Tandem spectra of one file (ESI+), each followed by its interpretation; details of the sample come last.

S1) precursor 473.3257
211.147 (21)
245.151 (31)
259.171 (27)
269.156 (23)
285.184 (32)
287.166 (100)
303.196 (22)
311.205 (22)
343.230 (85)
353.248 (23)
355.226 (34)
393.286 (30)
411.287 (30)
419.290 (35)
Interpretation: Ion formula C29H45O5+; adduct and structure open. A better scan would help confirm this. It comes off at 4.4 min.

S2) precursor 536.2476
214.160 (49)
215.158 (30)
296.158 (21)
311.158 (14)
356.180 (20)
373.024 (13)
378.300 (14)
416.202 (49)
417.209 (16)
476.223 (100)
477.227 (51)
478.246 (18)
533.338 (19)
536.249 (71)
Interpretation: Best ion formula, uncertain: C25H39NNaO10+. A better scan would help confirm this. It comes off at 5.7 min.

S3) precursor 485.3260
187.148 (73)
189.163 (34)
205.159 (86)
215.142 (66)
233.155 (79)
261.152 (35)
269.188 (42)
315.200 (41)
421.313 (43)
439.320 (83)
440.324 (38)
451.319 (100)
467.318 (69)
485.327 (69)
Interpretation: Ion formula C30H45O5+; adduct and structure open. A better scan would help confirm this. It comes off at 5.6 min.

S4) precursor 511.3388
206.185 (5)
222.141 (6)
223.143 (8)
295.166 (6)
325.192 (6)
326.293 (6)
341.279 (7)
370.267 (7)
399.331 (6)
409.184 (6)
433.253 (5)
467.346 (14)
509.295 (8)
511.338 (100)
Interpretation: Best ion formula, uncertain: C30H48NaO5+. A better scan would help confirm this. It comes off at 5.6 min.

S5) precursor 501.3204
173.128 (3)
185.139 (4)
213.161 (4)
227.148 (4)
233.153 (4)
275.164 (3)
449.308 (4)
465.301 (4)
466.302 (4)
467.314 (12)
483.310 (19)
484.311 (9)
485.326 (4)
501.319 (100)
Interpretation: Ion formula C30H45O6+; adduct and structure open. It comes off at 4.8 min.

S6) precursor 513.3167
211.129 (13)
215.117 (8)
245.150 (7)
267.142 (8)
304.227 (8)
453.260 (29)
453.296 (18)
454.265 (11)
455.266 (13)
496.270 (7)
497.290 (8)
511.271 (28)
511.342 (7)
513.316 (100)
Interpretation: Precursor loses C2H4O2 to 453.296. It comes off at 4.4 min.

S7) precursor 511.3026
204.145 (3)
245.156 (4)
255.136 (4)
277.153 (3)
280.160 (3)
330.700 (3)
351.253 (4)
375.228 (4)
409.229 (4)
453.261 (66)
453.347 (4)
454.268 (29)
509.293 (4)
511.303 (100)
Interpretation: Best ion formula, uncertain: C29H44NaO6+. It comes off at 4.1 min.
Annotated peaks: 255.136 = C15H20NaO2+; 351.253 = C21H35O4+ (loss of C8H9NaO2); 375.228 = C24H32NaO2+ (loss of C5H12O4); 454.268 = C26H39NaO5+•; 511.303 = precursor

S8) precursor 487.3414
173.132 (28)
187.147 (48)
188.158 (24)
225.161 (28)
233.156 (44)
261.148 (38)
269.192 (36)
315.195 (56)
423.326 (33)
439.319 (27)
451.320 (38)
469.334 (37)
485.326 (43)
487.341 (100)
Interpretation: Ion formula C30H47O5+; adduct and structure open. It comes off at 5.3 min.

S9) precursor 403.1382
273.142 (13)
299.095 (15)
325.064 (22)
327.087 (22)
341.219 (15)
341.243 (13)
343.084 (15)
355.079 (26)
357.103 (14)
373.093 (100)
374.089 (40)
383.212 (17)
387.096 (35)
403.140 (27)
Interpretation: [M+H]+ of C21H22O8; a weak lead is Hexamethylquercetagetin, COc1ccc(-c2oc3cc(OC)c(OC)c(OC)c3c(=O)c2OC)cc1OC or something close to it. Much of the strong signal is not assigned to this ion. It comes off at 5.2 min.

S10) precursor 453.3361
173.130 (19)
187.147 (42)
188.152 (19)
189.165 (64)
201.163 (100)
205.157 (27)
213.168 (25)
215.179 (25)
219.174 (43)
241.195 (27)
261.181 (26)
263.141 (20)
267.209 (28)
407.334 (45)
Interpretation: Ion formula C30H45O3+; adduct and structure open. It comes off at 5.6 min.

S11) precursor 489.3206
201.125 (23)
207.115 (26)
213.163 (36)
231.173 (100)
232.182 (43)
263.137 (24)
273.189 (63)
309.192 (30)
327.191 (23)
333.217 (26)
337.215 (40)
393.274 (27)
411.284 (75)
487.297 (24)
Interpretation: Best ion formula, uncertain: C29H45O6+. A better scan would help confirm this. Much of the strong signal is not assigned to this ion. It comes off at 4.1 min.

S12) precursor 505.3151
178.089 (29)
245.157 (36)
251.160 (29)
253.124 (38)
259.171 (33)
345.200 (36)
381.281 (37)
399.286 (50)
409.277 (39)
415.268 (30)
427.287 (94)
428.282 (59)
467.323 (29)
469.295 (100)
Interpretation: Ion formula C29H45O7+; adduct and structure open. A better scan would help confirm this. It comes off at 4.4 min.

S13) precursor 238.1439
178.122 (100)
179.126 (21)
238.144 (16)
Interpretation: Likely formula C13H19NO3 ([M+H]+, ion C13H20NO3+). It comes off at 4.9 min.
Annotated peaks: 178.122 = C11H16NO+ (loss of C2H4O2); 238.144 = precursor

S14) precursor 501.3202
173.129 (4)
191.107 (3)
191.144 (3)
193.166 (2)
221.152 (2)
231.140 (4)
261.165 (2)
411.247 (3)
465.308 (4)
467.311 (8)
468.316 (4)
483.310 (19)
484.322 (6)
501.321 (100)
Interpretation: Ion formula C30H45O6+; adduct and structure open. A better scan would help confirm this. It comes off at 4.7 min.

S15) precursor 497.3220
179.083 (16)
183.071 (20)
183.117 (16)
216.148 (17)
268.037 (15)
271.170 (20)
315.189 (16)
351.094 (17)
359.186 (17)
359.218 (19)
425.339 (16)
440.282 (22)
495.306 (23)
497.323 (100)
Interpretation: Best ion formula, uncertain: C29H46NaO5+. This ion alone may not settle the call. It comes off at 5.1 min.

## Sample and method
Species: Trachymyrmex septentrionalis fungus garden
Mass spectrometer: maXis
Study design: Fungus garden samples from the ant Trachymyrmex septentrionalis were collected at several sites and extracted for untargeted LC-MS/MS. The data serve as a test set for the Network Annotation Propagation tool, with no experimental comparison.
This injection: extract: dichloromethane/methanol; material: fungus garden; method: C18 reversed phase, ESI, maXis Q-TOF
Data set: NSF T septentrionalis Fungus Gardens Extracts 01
